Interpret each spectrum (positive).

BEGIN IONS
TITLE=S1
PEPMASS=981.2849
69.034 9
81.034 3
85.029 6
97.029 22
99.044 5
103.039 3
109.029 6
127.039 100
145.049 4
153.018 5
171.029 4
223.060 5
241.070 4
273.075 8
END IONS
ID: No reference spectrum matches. No formula scored well. Fragments with one fitting formula: 127.039 C6H7O3+, 109.029 C6H5O2+, 97.029 C5H5O2+, 85.029 C4H5O2+. Energy setting: 27.5.

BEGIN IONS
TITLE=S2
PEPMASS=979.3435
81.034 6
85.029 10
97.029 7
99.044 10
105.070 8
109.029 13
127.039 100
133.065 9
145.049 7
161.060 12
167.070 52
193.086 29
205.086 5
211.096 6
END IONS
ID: Best ion formula, uncertain: C46H59O23+. Energy setting: 27.5.
Annotated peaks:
- 211.096: C11H15O4+
- 205.086: C12H13O3+
- 193.086: C11H13O3+
- 167.070: C9H11O3+
- 161.060: C10H9O2+
- 145.049: C6H9O4+
- 133.065: C9H9O+
- 127.039: C6H7O3+
- 109.029: C6H5O2+
- 105.070: C8H9+
- 99.044: C5H7O2+
- 97.029: C5H5O2+
- 85.029: C4H5O2+
- 81.034: C5H5O+
Chance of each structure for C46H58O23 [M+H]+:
- 0.15 CCC(=O)OC1C(COC(C)=O)OC(OC2C(O)C(Oc3c(-c4ccc(OC)cc4)oc4c(CC=C(C)C)c(OC5OC(CO)C(O)C(O)C5O)cc(O)c4c3=O)OC(C)C2OC(C)=O)C(O)C1O
- 0.85 other

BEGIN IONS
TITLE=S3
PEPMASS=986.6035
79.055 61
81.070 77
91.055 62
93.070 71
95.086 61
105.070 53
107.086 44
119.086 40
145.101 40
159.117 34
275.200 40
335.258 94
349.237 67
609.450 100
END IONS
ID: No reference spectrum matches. No formula scored well. Fragments with one fitting formula: 159.117 C12H15+, 145.101 C11H13+, 119.086 C9H11+, 107.086 C8H11+, 105.070 C8H9+, 95.086 C7H11+, 93.070 C7H9+, 91.055 C7H7+, 81.070 C6H9+, 79.055 C6H7+. Often a marker: 91.055 (benzyl or tropylium); isomers are possible. Energy setting: 27.5.

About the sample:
Species named by the depositors: Ormosia hosiei
Instrument: Q Exactive
Project: Reference metabolome of Ormosia hosiei, several tissues, redundant spectra removed
